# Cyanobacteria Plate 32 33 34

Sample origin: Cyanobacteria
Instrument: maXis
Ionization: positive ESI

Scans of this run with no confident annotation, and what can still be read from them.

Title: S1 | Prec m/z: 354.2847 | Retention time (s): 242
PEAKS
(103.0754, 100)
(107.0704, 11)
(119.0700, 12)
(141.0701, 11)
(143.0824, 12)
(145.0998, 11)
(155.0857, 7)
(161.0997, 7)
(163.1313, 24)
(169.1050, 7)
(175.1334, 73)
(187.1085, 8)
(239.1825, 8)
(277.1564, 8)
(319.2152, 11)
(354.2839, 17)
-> Likely formula C17H36O6 ([M+NH4]+, ion C17H40NO6+).
Ranked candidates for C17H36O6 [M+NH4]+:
- CCCCOCCOCCOCOCCOCCOCCCC (0.52)
- CC(C)COCCOCCOCOCCOCCOCC(C)C (0.08)
- not listed (0.40)
Assigned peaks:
- m/z 103.0754 C5H11O2+
- m/z 107.0704 C4H11O3+
- m/z 119.0700 C5H11O3+
- m/z 175.1334 C9H19O3+
- m/z 354.2839 C17H40NO6+ (precursor)

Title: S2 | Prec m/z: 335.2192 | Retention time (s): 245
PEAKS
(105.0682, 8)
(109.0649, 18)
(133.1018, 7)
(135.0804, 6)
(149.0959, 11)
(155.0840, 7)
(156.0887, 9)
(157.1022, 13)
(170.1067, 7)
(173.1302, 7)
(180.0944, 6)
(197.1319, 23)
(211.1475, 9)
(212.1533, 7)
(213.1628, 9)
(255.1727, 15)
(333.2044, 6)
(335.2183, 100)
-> Tentative composition C18H32NaO4+.
Assigned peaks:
- m/z 109.0649 C7H9O+
- m/z 133.1018 C10H13+
- m/z 135.0804 C9H11O+
- m/z 149.0959 C10H13O+
- m/z 157.1022 C12H13+
- m/z 197.1319 C15H17+
- m/z 211.1475 C16H19+
- m/z 213.1628 C16H21+
- m/z 335.2183 C18H32NaO4+ (precursor)

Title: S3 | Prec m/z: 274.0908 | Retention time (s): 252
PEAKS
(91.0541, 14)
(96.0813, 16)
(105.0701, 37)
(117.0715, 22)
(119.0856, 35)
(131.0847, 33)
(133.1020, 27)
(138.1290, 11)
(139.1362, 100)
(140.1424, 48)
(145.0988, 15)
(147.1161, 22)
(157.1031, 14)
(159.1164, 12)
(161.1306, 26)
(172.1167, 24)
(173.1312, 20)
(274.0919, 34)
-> By mass alone: 159.1164 C12H15+, 147.1161 C11H15+, 133.1020 C10H13+, 119.0856 C9H11+, 105.0701 C8H9+, 96.0813 C6H10N+, 91.0541 C7H7+. No formula scored well. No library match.

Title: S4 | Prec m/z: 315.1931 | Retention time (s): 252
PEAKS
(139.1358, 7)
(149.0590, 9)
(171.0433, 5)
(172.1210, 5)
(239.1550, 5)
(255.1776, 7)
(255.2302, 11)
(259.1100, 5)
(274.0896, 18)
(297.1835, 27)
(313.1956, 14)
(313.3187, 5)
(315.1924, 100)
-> The ion is C18H28NaO3+. This scan alone may not settle the call.

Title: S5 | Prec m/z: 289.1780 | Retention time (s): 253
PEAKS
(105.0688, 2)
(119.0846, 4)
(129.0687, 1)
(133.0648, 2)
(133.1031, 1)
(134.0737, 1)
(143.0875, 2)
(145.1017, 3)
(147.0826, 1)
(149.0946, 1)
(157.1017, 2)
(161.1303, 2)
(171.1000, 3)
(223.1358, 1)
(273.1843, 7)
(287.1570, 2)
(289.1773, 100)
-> Tentative composition C16H26NaO3+.
Assigned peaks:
- m/z 105.0688 C8H9+
- m/z 119.0846 C9H11+
- m/z 129.0687 C10H9+
- m/z 133.0648 C9H9O+
- m/z 145.1017 C11H13+
- m/z 149.0946 C8H14NaO+
- m/z 157.1017 C12H13+
- m/z 171.1000 C7H16NaO3+
- m/z 289.1773 C16H26NaO3+ (precursor)

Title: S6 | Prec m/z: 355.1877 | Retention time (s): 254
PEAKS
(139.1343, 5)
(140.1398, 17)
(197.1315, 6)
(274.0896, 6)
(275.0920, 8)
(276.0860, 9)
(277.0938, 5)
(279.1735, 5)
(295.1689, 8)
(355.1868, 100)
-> Tentative composition C20H28NaO4+. This scan alone may not settle the call.

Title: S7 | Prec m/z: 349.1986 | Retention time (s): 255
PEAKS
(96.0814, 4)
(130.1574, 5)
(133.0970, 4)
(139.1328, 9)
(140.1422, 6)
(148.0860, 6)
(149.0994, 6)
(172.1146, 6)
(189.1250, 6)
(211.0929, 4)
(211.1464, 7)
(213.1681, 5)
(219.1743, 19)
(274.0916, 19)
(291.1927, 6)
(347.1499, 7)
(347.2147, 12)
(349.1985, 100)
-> By mass alone: 140.1422 C9H18N+, 96.0814 C6H10N+. No formula scored well. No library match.

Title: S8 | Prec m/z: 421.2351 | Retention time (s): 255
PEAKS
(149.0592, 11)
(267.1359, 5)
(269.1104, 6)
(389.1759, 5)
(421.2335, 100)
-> Tentative composition C25H34NaO4+.
Ranked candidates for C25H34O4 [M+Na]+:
- (4-decoxyphenyl) 4-ethoxybenzoate, CCCCCCCCCCOc1ccc(OC(=O)c2ccc(OCC)cc2)cc1 (0.30)
- not listed (0.70)
Assigned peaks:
- m/z 149.0592 C9H9O2+
- m/z 267.1359 C16H20NaO2+
- m/z 421.2335 C25H34NaO4+ (precursor)

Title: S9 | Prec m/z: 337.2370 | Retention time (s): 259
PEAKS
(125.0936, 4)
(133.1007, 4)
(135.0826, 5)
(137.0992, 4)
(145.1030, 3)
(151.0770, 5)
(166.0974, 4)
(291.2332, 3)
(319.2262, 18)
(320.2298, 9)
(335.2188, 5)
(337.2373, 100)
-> The ion is C20H33O4+. This scan alone may not settle the call.

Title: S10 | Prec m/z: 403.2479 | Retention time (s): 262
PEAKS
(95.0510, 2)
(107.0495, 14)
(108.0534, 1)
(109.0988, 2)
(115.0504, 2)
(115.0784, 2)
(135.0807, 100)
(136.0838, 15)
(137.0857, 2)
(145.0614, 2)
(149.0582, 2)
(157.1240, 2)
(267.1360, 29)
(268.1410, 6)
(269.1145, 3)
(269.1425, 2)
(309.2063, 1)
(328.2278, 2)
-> Tentative composition C24H35O5+.
Assigned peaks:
- m/z 107.0495 C7H7O+
- m/z 135.0807 C9H11O+

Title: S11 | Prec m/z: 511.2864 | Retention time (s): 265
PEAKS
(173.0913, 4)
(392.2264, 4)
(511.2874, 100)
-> Tentative composition C25H44NaO9+. This ion alone may not settle the call.

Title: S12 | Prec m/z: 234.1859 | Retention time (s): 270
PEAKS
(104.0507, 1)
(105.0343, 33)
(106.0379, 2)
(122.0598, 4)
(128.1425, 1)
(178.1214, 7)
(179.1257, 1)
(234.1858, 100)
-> Tentatively N,N-dibutylbenzamide, CCCCN(CCCC)C(=O)c1ccccc1 (C15H23NO, [M+H]+). Likely class: Benzene and substituted derivatives.
Ranked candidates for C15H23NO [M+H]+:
- N,N-dibutylbenzamide, CCCCN(CCCC)C(=O)c1ccccc1 (0.51)
- not listed (0.49)
Assigned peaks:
- m/z 105.0343 C7H5O+
- m/z 122.0598 C7H8NO+
- m/z 178.1214 C11H16NO+ loss of C4H8
- m/z 234.1858 C15H24NO+ (precursor)

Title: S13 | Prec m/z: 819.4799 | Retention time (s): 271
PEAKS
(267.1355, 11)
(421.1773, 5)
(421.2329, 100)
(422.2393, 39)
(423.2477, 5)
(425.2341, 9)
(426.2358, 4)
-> Tentative composition C50H68NaO8+. This ion alone may not settle the call.
Assigned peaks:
- m/z 267.1355 C16H20NaO2+
- m/z 421.2329 C25H34NaO4+
- m/z 423.2477 C25H36NaO4+
- m/z 425.2341 C26H33O5+

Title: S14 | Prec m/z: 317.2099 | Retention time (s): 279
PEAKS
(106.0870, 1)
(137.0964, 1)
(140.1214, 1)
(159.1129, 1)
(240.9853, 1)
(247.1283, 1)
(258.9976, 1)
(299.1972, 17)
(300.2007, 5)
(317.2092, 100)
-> Likely formula C18H30O3 ([M+Na]+, ion C18H30NaO3+). This scan alone may not settle the call.
Assigned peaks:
- m/z 299.1972 C18H28NaO2+ loss of H2O
- m/z 317.2092 C18H30NaO3+ (precursor)

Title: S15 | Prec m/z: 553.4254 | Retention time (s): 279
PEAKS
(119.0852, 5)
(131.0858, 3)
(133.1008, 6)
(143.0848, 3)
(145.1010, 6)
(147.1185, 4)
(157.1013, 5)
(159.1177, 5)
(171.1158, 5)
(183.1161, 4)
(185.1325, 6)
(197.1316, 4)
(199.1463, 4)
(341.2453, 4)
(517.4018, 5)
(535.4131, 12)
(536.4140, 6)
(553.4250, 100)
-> Tentative composition C36H57O4+.
Assigned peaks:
- m/z 119.0852 C9H11+
- m/z 131.0858 C10H11+
- m/z 133.1008 C10H13+
- m/z 143.0848 C11H11+
- m/z 145.1010 C11H13+
- m/z 157.1013 C12H13+
- m/z 159.1177 C12H15+
- m/z 171.1158 C13H15+
- m/z 183.1161 C14H15+
- m/z 185.1325 C14H17+
- m/z 197.1316 C15H17+
- m/z 341.2453 C23H33O2+
- m/z 517.4018 C36H53O2+ loss of 2 H2O
- m/z 535.4131 C36H55O3+ loss of H2O
- m/z 553.4250 C36H57O4+ (precursor)

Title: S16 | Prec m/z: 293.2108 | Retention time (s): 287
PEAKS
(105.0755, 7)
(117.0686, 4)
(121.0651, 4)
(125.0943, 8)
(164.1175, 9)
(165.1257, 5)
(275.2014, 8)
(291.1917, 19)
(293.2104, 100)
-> The ion is C18H29O3+. This scan alone may not settle the call.

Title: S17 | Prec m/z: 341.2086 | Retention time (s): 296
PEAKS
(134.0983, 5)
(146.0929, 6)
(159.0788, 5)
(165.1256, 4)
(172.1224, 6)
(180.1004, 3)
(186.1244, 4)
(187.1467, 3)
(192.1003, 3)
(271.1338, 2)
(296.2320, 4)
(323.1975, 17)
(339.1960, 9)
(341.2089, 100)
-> Tentative composition C20H30NaO3+. This scan alone may not settle the call.
Assigned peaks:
- m/z 159.0788 C9H12NaO+
- m/z 165.1256 C9H18NaO+
- m/z 323.1975 C20H28NaO2+ loss of H2O
- m/z 341.2089 C20H30NaO3+ (precursor)

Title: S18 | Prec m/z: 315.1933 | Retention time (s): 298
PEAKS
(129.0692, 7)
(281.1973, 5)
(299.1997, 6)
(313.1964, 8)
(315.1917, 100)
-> Tentative composition C18H28NaO3+.

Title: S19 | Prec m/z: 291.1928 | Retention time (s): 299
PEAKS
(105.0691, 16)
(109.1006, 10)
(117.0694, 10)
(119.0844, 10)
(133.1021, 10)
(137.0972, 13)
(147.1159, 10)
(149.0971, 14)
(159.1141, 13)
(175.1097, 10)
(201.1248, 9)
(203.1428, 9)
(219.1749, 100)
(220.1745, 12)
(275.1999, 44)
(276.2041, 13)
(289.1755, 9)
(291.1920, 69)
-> Tentative composition C16H28NaO3+. This ion alone may not settle the call.
Assigned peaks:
- m/z 105.0691 C8H9+
- m/z 109.1006 C8H13+
- m/z 117.0694 C9H9+
- m/z 119.0844 C9H11+
- m/z 133.1021 C10H13+
- m/z 147.1159 C11H15+
- m/z 149.0971 C10H13O+
- m/z 175.1097 C10H16NaO+
- m/z 201.1248 C12H18NaO+ loss of C4H10O2
- m/z 203.1428 C14H19O+ loss of C2H9NaO2
- m/z 219.1749 C15H23O+ loss of CH5NaO2
- m/z 291.1920 C16H28NaO3+ (precursor)

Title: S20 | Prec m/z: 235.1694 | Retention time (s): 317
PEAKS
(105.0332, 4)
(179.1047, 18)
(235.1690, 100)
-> The ion is C15H23O2+. This scan alone may not settle the call.

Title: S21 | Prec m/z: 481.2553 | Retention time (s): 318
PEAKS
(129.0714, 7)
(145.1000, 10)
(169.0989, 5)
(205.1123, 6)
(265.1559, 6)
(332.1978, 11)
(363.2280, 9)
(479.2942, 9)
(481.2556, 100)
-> Tentatively CCCCOCCOCC(O)COc1ccc(C(C)(C)c2ccc(OCC3CO3)cc2)cc1 (C27H38O6, [M+Na]+). Likely class: Benzene and substituted derivatives. This ion alone may not settle the call.
Assigned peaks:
- m/z 145.1000 C11H13+
- m/z 265.1559 C17H22NaO+
- m/z 363.2280 C23H32NaO2+
- m/z 481.2556 C27H38NaO6+ (precursor)

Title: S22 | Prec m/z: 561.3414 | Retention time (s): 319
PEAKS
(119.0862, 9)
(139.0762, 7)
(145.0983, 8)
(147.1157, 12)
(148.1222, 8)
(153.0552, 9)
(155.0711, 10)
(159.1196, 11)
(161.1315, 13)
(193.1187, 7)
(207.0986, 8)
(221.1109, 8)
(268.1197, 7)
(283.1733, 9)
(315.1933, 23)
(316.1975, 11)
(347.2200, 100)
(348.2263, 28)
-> By mass alone: 155.0711 C8H11O3+, 153.0552 C8H9O3+, 139.0762 C8H11O2+, 119.0862 C9H11+. No formula scored well. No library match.

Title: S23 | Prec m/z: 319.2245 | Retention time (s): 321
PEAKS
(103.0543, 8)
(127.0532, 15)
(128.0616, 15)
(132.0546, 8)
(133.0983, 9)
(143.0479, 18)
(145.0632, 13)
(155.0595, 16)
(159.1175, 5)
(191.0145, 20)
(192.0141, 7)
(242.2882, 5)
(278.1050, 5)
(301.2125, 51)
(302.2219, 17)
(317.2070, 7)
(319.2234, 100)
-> Tentative composition C18H32NaO3+. This scan alone may not settle the call.

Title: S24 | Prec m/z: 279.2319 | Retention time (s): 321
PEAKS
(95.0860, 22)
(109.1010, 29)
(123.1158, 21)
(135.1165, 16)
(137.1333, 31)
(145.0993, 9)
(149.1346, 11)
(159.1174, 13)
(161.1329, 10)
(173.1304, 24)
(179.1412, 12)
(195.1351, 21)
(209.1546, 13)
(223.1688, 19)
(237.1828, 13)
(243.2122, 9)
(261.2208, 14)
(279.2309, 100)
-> A weak lead: FA 18:3, C18H30O2, [M+H]+.
Assigned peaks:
- m/z 95.0860 C7H11+
- m/z 109.1010 C8H13+
- m/z 123.1158 C9H15+
- m/z 135.1165 C10H15+
- m/z 137.1333 C10H17+
- m/z 161.1329 C12H17+
- m/z 209.1546 C13H21O2+ loss of C5H10
- m/z 223.1688 C14H23O2+ loss of C4H8
- m/z 243.2122 C18H27+ loss of 2 H2O
- m/z 261.2208 C18H29O+ loss of H2O
- m/z 279.2309 C18H31O2+ (precursor)

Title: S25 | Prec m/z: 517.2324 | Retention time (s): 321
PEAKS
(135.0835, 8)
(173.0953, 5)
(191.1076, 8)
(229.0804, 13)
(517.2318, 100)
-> Tentative composition C27H39ClNaO6+. This ion alone may not settle the call.
